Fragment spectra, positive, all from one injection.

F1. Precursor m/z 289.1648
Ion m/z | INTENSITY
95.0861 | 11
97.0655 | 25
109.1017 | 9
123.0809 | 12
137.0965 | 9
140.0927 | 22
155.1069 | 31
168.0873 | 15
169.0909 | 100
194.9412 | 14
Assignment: Fragments with one fitting formula: 123.0809 C8H11O+, 109.1017 C8H13+, 97.0655 C6H9O+, 95.0861 C7H11+. Formula: undetermined. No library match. RT = 11.3 min

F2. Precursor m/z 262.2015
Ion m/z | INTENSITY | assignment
57.0343 | 26 | C3H5O+
83.0862 | 13 | C6H11+
97.0655 | 9 | C6H9O+
99.0810 | 100 | C6H11O+
111.0809 | 9 | C7H11O+
113.0602 | 41 | C6H9O2+
123.0808 | 8 | C8H11O+
127.0757 | 100 | C7H11O2+
167.1069 | 10 | C10H15O2+
227.1279 | 12 | 
Assignment: Ion C13H28NO4+, likely [M+NH4]+ of C13H24O4; structure open. Estimated probability 0.87. RT = 11.3 min

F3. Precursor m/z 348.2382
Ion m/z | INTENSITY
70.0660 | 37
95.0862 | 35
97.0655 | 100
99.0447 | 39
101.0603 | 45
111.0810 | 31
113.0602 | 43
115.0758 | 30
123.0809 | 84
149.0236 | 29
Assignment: Ranked ion formulas (unconfirmed): C17H34NO6+ (100% of fragment height). Assuming C17H34NO6+: fragments: 149.0236 C8H5O3+, 123.0809 C8H11O+, 115.0758 C6H11O2+, 113.0602 C6H9O2+, 111.0810 C7H11O+, 101.0603 C5H9O2+, 99.0447 C5H7O2+, 97.0655 C6H9O+, 95.0862 C7H11+. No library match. RT = 11.3 min

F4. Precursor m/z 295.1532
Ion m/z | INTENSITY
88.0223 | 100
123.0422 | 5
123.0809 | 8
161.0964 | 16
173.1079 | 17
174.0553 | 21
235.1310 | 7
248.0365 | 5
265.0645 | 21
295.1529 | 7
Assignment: Fragments with one fitting formula: 173.1079 C11H13N2+, 123.0809 C8H11O+. Formula: undetermined. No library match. RT = 11.3 min

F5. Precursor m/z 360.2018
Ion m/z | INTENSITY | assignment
57.0708 | 44 | C4H9+
95.0863 | 31 | C7H11+
97.0654 | 100 | C6H9O+
99.0447 | 32 | C5H7O2+
101.0602 | 42 | C5H9O2+
109.0654 | 33 | C7H9O+
111.0810 | 33 | C7H11O+
113.0602 | 54 | C6H9O2+
115.0758 | 46 | C6H11O2+
123.0809 | 80 | C8H11O+
Assignment: Ion C17H30NO7+, likely [M+NH4]+ of C17H26O7; structure open. Estimated probability 0.75. RT = 11.3 min

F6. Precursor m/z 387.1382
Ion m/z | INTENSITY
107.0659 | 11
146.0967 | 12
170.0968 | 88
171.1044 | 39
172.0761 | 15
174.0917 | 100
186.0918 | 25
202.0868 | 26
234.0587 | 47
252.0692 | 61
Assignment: Ranked ion formulas (unconfirmed): C20H23N2O4S+ (87% of fragment height). The first would be C20H22N2O4S as [M+H]+. Assuming C20H23N2O4S+: peaks explained: 234.0587 C12H12NO2S+, 202.0868 C12H12NO2+, 186.0918 C12H12NO+, 172.0761 C11H10NO+, 146.0967 C10H12N+. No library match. RT = 11.3 min

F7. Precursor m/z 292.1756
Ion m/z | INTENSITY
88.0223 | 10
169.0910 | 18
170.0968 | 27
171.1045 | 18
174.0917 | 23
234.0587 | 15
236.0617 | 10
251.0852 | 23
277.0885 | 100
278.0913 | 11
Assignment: Formula: undetermined. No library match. RT = 11.3 min

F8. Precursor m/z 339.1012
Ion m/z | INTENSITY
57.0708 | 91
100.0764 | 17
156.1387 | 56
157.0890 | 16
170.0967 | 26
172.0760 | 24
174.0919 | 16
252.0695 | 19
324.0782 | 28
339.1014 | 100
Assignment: Ranked ion formulas (unconfirmed): C15H19N2O5S+ (97% of fragment height). The first would be C15H18N2O5S as [M+H]+. Assuming C15H19N2O5S+: fragments: 252.0695 C12H14NO3S+, 172.0760 C11H10NO+, 100.0764 C5H10NO+, 57.0708 C4H9+. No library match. RT = 11.3 min

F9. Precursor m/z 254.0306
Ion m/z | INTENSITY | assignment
97.0655 | 14 | C6H9O+
111.0446 | 15 | C6H7O2+
123.0810 | 17 | C8H11O+
125.0602 | 11 | C7H9O2+
137.0965 | 12 | 
153.0914 | 11 | 
167.9940 | 93 | C7H6NS2+
179.1072 | 25 | 
195.1019 | 25 | 
254.0310 | 100 | C11H12NO2S2+ precursor
Assignment: Ion formula probably C11H12NO2S2+. Estimated probability 0.51. RT = 11.3 min

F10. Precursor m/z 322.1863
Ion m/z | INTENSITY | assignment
59.0500 | 22 | C3H7O+
97.0654 | 47 | C6H9O+
99.0446 | 33 | C5H7O2+
113.0601 | 19 | C6H9O2+
123.0809 | 24 | C8H11O+
161.0966 | 43 | C11H13O+
198.1157 | 23 | 
264.0564 | 35 | 
279.0802 | 100 | 
307.1119 | 36 | 
Assignment: Ion formula probably C14H28NO7+. The call may need more than this one scan. Estimated probability 0.58. RT = 11.3 min

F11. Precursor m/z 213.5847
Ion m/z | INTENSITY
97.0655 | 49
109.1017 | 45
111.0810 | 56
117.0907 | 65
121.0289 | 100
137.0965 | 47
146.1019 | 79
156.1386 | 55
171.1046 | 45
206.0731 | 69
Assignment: Formula: undetermined. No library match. RT = 11.3 min

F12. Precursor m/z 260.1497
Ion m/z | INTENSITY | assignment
59.0500 | 44 | C3H7O+
88.0222 | 81 | 
97.0655 | 35 | C6H9O+
111.0810 | 37 | C7H11O+
113.0602 | 61 | C6H9O2+
123.0809 | 72 | C8H11O+
131.0707 | 35 | C6H11O3+
161.0966 | 41 | C11H13O+
169.0862 | 100 | C9H13O3+
183.1020 | 37 | C10H15O3+
Assignment: Ion formula probably C12H22NO5+. Estimated probability 0.86. RT = 11.3 min

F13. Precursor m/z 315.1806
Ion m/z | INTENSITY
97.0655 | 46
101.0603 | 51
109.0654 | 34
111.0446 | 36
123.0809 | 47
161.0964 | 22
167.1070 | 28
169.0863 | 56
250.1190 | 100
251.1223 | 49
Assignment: Fragments with one fitting formula: 123.0809 C8H11O+, 111.0446 C6H7O2+, 109.0654 C7H9O+, 101.0603 C5H9O2+, 97.0655 C6H9O+. Formula: undetermined. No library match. RT = 11.3 min

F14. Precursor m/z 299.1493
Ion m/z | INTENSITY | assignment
97.0655 | 99 | C6H9O+
109.0653 | 58 | C7H9O+
111.0445 | 57 | C6H7O2+
111.0810 | 53 | C7H11O+
113.0602 | 55 | C6H9O2+
115.0759 | 55 | C6H11O2+
123.0810 | 81 | C8H11O+
161.0964 | 100 | C11H13O+
175.1121 | 42 | C12H15O+
179.1069 | 74 | C11H15O2+
Assignment: Ion formula probably C15H23O6+. Estimated probability 0.82. RT = 11.3 min

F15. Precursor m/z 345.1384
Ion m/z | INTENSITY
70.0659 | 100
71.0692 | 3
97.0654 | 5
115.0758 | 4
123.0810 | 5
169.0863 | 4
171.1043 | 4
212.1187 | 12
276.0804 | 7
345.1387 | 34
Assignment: Fragments with one fitting formula: 123.0810 C8H11O+, 97.0654 C6H9O+, 70.0659 C4H8N+. Commonly read as 70.0659 (proline immonium), though other structures fit. Ranked ion formulas (unconfirmed): C17H21N4O2S+ (88% of fragment height). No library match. RT = 11.3 min

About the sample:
Source given for the study: environmental samples
Method: amino acid targeted analysis
Material: fracking fluid
Title: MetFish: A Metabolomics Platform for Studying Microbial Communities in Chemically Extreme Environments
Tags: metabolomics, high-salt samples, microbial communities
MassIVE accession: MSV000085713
